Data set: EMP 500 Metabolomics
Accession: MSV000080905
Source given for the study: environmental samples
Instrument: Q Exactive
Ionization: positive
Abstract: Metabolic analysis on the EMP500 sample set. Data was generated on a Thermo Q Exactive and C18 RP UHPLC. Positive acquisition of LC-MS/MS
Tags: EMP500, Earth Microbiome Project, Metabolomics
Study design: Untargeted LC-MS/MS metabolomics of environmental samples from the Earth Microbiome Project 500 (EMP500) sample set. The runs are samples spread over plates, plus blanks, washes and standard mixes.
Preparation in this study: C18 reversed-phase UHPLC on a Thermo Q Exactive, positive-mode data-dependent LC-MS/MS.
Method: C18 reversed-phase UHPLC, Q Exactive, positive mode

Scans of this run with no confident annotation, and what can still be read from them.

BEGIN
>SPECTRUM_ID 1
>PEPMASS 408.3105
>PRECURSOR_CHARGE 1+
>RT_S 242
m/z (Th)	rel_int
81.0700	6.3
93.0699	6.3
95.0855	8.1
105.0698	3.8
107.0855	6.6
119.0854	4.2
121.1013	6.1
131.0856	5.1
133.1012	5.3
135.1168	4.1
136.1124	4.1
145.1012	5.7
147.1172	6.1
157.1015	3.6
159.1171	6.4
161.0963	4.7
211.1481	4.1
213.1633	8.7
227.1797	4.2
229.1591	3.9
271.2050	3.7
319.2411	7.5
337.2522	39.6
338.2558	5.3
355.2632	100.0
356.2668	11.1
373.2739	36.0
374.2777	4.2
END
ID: [M+NH4]+ of C24H38O4; a weak lead is 7alpha-hydroxy-3-oxo-5beta-cholan-24-oate, CC(CCC(=O)O)C1CCC2C3C(O)CC4CC(=O)CCC4(C)C3CCC12C or something close to it. Estimated probability 0.67.
Peaks:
  373.2739: C24H37O3+ loss of H2O + NH3
  355.2632: C24H35O2+ loss of 2 H2O + NH3
  337.2522: C24H33O+ loss of H9NO3
  319.2411: C24H31+ loss of H11NO4
  213.1633: C16H21+ loss of C8H21NO4
  211.1481: C16H19+ loss of C8H23NO4
  161.0963: C11H13O+
  159.1171: C12H15+
  147.1172: C11H15+
  145.1012: C11H13+
  135.1168: C10H15+
  133.1012: C10H13+
  131.0856: C10H11+
  121.1013: C9H13+
  119.0854: C9H11+
  107.0855: C8H11+
  95.0855: C7H11+
  93.0699: C7H9+
  81.0700: C6H9+
Candidates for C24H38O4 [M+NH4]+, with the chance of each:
  Apocholic acid, CC(CCC(=O)O)C1CCC2=C3CCC4CC(O)CCC4(C)C3CC(O)C21C: 30%
  7alpha-hydroxy-3-oxo-5beta-cholan-24-oate, CC(CCC(=O)O)C1CCC2C3C(O)CC4CC(=O)CCC4(C)C3CCC12C: 12%
  something else: 58%

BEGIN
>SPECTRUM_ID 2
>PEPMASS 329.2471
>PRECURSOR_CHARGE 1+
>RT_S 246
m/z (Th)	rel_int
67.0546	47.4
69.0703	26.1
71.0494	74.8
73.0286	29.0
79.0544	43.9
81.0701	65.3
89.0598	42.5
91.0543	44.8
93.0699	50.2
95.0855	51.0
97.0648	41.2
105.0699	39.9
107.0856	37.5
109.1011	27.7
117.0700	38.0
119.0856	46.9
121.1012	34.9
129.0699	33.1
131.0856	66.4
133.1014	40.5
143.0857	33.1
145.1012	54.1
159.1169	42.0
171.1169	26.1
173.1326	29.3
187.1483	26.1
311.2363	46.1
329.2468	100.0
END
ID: Probably FA 22:5;O, C22H34O3, as [M+H-H2O]+. Estimated probability 0.81.
Peaks:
  329.2468: precursor
  311.2363: C22H31O+ loss of H2O
  187.1483: C14H19+ loss of C8H14O2
  173.1326: C13H17+ loss of C9H16O2
  171.1169: C13H15+ loss of C9H18O2
  159.1169: C12H15+ loss of C10H18O2
  145.1012: C11H13+ loss of C11H20O2
  143.0857: C11H11+ loss of C11H22O2
  133.1014: C10H13+ loss of C12H20O2
  131.0856: C10H11+ loss of C12H22O2
  129.0699: C10H9+
  121.1012: C9H13+
  119.0856: C9H11+
  117.0700: C9H9+
  109.1011: C8H13+
  107.0856: C8H11+
  105.0699: C8H9+
  97.0648: C6H9O+
  95.0855: C7H11+
  93.0699: C7H9+
  91.0543: C7H7+
  81.0701: C6H9+
  79.0544: C6H7+
  73.0286: C3H5O2+
  71.0494: C4H7O+
  69.0703: C5H9+
  67.0546: C5H7+

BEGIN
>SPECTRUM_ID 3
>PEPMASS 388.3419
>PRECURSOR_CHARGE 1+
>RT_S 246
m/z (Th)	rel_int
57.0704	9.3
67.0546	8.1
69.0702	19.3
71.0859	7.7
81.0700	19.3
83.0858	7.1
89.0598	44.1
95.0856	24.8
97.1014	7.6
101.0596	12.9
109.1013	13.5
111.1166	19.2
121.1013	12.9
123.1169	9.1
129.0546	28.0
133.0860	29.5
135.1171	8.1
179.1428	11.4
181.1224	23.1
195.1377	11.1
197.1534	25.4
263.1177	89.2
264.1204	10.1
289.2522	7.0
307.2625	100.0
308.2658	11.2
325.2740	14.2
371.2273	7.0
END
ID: Best ion formula, uncertain: C22H46NO4+. Estimated probability 0.63.
Peaks:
  325.2740: C20H37O3+ loss of C2H9NO
  307.2625: C20H35O2+ loss of C2H11NO2
  289.2522: C20H33O+ loss of C2H13NO3
  197.1534: C12H21O2+ loss of C10H25NO2
  195.1377: C12H19O2+ loss of C10H27NO2
  181.1224: C11H17O2+
  179.1428: C12H19O+
  135.1171: C10H15+
  129.0546: C6H9O3+
  123.1169: C9H15+
  121.1013: C9H13+
  111.1166: C8H15+
  109.1013: C8H13+
  101.0596: C5H9O2+
  97.1014: C7H13+
  95.0856: C7H11+
  83.0858: C6H11+
  81.0700: C6H9+
  71.0859: C5H11+
  69.0702: C5H9+
  67.0546: C5H7+
  57.0704: C4H9+

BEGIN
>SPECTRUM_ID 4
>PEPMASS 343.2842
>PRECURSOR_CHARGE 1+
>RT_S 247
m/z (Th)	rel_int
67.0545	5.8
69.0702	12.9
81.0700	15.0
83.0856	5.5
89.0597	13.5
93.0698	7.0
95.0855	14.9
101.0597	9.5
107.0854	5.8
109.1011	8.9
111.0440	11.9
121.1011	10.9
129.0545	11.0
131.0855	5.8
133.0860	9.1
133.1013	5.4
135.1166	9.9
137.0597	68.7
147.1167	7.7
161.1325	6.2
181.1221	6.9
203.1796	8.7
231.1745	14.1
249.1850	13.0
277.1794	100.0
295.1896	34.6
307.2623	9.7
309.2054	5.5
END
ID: Ion formula C20H39O4+; adduct and structure open. This ion alone may not settle the call. Some main peaks are unassigned, so the spectrum may be mixed.

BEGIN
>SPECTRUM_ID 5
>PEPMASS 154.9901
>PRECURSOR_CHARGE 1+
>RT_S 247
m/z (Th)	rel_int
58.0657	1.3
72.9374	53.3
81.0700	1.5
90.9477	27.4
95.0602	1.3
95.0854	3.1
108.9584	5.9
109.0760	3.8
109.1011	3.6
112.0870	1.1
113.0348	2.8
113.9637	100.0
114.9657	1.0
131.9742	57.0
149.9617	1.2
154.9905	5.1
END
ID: Reads as inorganic or metal-containing ion. Estimated probability 0.80.

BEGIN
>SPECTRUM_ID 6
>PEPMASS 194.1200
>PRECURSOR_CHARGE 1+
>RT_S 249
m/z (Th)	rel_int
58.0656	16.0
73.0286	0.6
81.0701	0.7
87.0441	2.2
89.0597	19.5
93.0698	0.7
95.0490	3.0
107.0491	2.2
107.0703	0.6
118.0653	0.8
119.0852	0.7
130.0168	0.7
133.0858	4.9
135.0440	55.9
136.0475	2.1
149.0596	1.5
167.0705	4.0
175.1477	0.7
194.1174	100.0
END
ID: Likely formula C11H15NO2 ([M+H]+, ion C11H16NO2+). Estimated probability 0.82.
Peaks:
  194.1174: precursor
  135.0440: C8H7O2+ loss of C3H9N
  107.0491: C7H7O+ loss of C4H9NO
  95.0490: C6H7O+ loss of C5H9NO
  58.0656: C3H8N+ loss of C8H8O2
Candidates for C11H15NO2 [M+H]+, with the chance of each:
  Butyl 4-aminobenzoate, CCCCOC(=O)c1ccc(N)cc1: 20%
  pentyl pyridine-4-carboxylate, CCCCCOC(=O)c1ccncc1: 4%
  something else: 76%

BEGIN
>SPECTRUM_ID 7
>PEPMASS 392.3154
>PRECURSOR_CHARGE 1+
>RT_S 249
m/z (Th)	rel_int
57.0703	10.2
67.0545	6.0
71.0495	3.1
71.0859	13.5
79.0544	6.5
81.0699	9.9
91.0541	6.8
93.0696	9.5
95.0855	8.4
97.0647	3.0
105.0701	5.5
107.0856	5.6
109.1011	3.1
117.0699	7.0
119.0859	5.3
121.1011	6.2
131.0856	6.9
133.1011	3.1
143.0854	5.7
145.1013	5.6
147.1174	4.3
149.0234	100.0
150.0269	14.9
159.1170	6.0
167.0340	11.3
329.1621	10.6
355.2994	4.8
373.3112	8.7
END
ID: Best ion formula, uncertain: C24H42NO3+. Estimated probability 0.73.
Peaks:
  159.1170: C12H15+
  149.0234: C8H5O3+
  147.1174: C11H15+
  145.1013: C11H13+
  143.0854: C11H11+
  131.0856: C10H11+
  121.1011: C9H13+
  119.0859: C9H11+
  117.0699: C9H9+
  107.0856: C8H11+
  105.0701: C8H9+
  95.0855: C7H11+
  93.0696: C7H9+
  91.0541: C7H7+
  81.0699: C6H9+
  79.0544: C6H7+
  71.0859: C5H11+
  67.0545: C5H7+
  57.0703: C4H9+

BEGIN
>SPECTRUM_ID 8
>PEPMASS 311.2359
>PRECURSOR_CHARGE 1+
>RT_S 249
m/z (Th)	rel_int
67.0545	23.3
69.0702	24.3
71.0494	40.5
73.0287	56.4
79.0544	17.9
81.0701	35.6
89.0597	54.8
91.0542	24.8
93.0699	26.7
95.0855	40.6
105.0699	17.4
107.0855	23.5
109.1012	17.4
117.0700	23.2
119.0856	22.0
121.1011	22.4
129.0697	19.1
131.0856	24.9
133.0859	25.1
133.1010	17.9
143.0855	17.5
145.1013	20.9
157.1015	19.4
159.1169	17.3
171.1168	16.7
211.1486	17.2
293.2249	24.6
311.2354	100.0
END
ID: Best ion formula, uncertain: C22H31O+. This spectrum alone may not be enough to confirm it. Estimated probability 0.61.
Peaks:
  311.2354: precursor
  293.2249: C22H29+ loss of H2O
  211.1486: C16H19+ loss of C6H12O
  171.1168: C13H15+ loss of C9H16O
  159.1169: C12H15+ loss of C10H16O
  157.1015: C12H13+ loss of C10H18O
  145.1013: C11H13+ loss of C11H18O
  143.0855: C11H11+ loss of C11H20O
  133.1010: C10H13+ loss of C12H18O
  131.0856: C10H11+ loss of C12H20O
  129.0697: C10H9+ loss of C12H22O
  121.1011: C9H13+ loss of C13H18O
  119.0856: C9H11+ loss of C13H20O
  117.0700: C9H9+ loss of C13H22O
  109.1012: C8H13+
  107.0855: C8H11+
  105.0699: C8H9+
  95.0855: C7H11+
  93.0699: C7H9+
  91.0542: C7H7+
  81.0701: C6H9+
  79.0544: C6H7+
  71.0494: C4H7O+
  69.0702: C5H9+
  67.0545: C5H7+

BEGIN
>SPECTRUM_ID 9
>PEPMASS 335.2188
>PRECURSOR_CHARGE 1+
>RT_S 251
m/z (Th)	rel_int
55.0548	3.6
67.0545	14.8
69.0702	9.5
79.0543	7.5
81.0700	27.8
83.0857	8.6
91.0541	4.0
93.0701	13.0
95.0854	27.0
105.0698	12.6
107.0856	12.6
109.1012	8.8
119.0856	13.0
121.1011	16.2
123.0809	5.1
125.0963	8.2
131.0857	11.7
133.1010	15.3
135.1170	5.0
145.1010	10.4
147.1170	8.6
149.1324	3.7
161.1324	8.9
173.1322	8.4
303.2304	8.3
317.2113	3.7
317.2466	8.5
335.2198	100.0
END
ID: Likely formula C18H32O4 ([M+Na]+, ion C18H32NaO4+). Estimated probability 0.87.
Peaks:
  335.2198: precursor
  173.1322: C13H17+ loss of C5H15NaO4
  161.1324: C12H17+ loss of C6H15NaO4
  149.1324: C11H17+ loss of C7H15NaO4
  147.1170: C11H15+ loss of C7H17NaO4
  145.1010: C11H13+ loss of C7H19NaO4
  135.1170: C10H15+
  133.1010: C10H13+
  131.0857: C10H11+
  125.0963: C8H13O+
  123.0809: C8H11O+
  121.1011: C9H13+
  119.0856: C9H11+
  109.1012: C8H13+
  107.0856: C8H11+
  105.0698: C8H9+
  95.0854: C7H11+
  93.0701: C7H9+
  91.0541: C7H7+
  83.0857: C6H11+
  81.0700: C6H9+
  79.0543: C6H7+
  69.0702: C5H9+
  67.0545: C5H7+
  55.0548: C4H7+

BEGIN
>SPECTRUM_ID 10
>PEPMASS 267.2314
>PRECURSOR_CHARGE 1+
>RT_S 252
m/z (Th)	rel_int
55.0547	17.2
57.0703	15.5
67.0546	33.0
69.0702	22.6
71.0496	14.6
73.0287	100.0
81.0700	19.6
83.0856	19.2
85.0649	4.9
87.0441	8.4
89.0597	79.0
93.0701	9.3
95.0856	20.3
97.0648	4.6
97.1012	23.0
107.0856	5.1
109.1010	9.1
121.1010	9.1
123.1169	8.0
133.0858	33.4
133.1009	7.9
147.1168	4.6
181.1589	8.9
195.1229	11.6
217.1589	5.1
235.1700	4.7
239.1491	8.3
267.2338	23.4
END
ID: Likely formula C17H30O2 ([M+H]+, ion C17H31O2+). Estimated probability 0.72.
Peaks:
  267.2338: precursor
  181.1589: C12H21O+ loss of C5H10O
  133.1009: C10H13+ loss of C7H18O2
  123.1169: C9H15+ loss of C8H16O2
  121.1010: C9H13+ loss of C8H18O2
  109.1010: C8H13+ loss of C9H18O2
  107.0856: C8H11+ loss of C9H20O2
  97.1012: C7H13+ loss of C10H18O2
  97.0648: C6H9O+ loss of C11H22O
  95.0856: C7H11+ loss of C10H20O2
  93.0701: C7H9+ loss of C10H22O2
  87.0441: C4H7O2+ loss of C13H24
  85.0649: C5H9O+ loss of C12H22O
  83.0856: C6H11+ loss of C11H20O2
  81.0700: C6H9+ loss of C11H22O2
  73.0287: C3H5O2+ loss of C14H26
  71.0496: C4H7O+ loss of C13H24O
  69.0702: C5H9+ loss of C12H22O2
  67.0546: C5H7+
  57.0703: C4H9+
  55.0547: C4H7+

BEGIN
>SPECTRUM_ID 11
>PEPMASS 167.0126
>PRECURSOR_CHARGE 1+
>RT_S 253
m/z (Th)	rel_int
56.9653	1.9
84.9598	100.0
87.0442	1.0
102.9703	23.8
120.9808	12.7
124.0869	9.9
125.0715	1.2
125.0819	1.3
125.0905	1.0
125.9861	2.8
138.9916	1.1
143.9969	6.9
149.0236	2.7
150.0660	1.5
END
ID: Reads as inorganic or metal-containing ion. Estimated probability 0.80.

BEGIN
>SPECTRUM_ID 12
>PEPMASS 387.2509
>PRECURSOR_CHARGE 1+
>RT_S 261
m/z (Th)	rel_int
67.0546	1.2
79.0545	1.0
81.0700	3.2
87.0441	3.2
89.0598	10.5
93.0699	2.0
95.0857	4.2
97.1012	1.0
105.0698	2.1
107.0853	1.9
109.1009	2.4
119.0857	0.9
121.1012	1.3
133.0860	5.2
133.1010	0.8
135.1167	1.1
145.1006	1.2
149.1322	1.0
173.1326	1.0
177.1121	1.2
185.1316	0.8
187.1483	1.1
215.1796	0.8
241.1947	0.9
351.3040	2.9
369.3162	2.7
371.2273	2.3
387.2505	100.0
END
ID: Best ion formula, uncertain: C22H36NaO4+. A better scan would help confirm this. Estimated probability 0.73.
Peaks:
  387.2505: precursor
  241.1947: C18H25+ loss of C4H11NaO4
  215.1796: C16H23+ loss of C6H13NaO4
  187.1483: C14H19+
  185.1316: C14H17+
  173.1326: C13H17+
  149.1322: C11H17+
  145.1006: C11H13+
  135.1167: C10H15+
  133.1010: C10H13+
  121.1012: C9H13+
  119.0857: C9H11+
  109.1009: C8H13+
  107.0853: C8H11+
  105.0698: C8H9+
  97.1012: C7H13+
  95.0857: C7H11+
  93.0699: C7H9+
  87.0441: C4H7O2+
  81.0700: C6H9+
  79.0545: C6H7+
  67.0546: C5H7+

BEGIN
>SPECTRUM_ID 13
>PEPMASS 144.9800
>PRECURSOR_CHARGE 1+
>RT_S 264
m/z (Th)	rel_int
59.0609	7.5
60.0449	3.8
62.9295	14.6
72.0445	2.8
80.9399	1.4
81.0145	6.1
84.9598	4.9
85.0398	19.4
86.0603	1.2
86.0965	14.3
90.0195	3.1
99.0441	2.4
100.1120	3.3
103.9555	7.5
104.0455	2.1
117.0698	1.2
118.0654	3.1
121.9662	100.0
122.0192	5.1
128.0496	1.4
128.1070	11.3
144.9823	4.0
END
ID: Formula: undetermined. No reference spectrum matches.

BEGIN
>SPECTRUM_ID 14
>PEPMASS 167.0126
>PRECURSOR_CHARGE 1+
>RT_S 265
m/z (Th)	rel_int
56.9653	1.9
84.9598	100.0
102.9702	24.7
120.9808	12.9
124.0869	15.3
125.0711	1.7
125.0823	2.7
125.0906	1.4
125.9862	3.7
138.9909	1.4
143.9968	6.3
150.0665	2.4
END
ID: Probably not a sample metabolite as such: calcium adduct ion, CaC5H7N2O2+. Estimated probability 0.89.

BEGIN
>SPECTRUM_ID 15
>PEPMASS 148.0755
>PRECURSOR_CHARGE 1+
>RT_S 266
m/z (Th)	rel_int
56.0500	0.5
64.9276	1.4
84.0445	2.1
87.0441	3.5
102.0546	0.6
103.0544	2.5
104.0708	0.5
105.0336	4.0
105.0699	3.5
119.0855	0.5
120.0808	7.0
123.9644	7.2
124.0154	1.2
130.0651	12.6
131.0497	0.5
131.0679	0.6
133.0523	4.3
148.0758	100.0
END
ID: [M+H]+ of C9H9NO; a weak lead is 3-methyl-2-oxindole, CC1C(O)=Nc2ccccc21 or something close to it. Estimated probability 0.53.
Peaks:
  148.0758: precursor
  133.0523: C8H7NO+•
  131.0497: C9H7O+ loss of NH3
  130.0651: C9H8N+ loss of H2O
  120.0808: C8H10N+ loss of CO
  105.0699: C8H9+ loss of HNCO
  105.0336: C7H5O+ loss of C2H5N
  103.0544: C8H7+ loss of CH3NO
  84.0445: C4H6NO+ loss of C5H4
  56.0500: C3H6N+ loss of C6H4O
Candidates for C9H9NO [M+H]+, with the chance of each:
  3-methyl-2-oxindole, CC1C(O)=Nc2ccccc21: 30%
  2-isocyanato-1,3-dimethylbenzene, Cc1cccc(C)c1N=C=O: 4%
  2,3-dimethylphenyl isocyanate, Cc1cccc(N=C=O)c1C: 4%
  1-isocyanatoethylbenzene, CC(N=C=O)c1ccccc1: 4%
  something else: 58%
